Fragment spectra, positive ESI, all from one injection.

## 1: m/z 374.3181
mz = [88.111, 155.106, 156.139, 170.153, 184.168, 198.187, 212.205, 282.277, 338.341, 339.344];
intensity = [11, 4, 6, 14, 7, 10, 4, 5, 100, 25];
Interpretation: Neutral losses: HCl to 338.341. By mass alone: 88.111 C5H14N+. Formula candidates: C22H45ClNO+ (60% of fragment height). Elutes at 9.3 min.

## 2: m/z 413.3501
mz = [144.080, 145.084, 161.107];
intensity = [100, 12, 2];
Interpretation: By mass alone: 144.080 C10H10N+. Formula candidates: C22H45N4O3+ (88% of fragment height). If right, neutral C22H44N4O3, [M+H]+. Elutes at 9.3 min.

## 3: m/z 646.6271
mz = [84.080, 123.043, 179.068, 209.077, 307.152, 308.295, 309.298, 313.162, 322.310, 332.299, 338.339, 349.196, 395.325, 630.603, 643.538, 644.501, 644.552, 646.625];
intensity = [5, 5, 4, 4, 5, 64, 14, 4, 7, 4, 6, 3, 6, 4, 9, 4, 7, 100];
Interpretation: By mass alone: 84.080 C5H10N+. Formula candidates: C41H80N3O2+ (45% of fragment height). Elutes at 9.4 min.

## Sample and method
Instrument: maXis
Sample metadata: run type: standard; material: synthetic N-acyl amide mixture from C17:1 fatty acid; method: LC-MS/MS positive mode, maXis Q-ToF
Project: Synthetic mixtures of acyl amides
Keywords: acyl amides, lipid
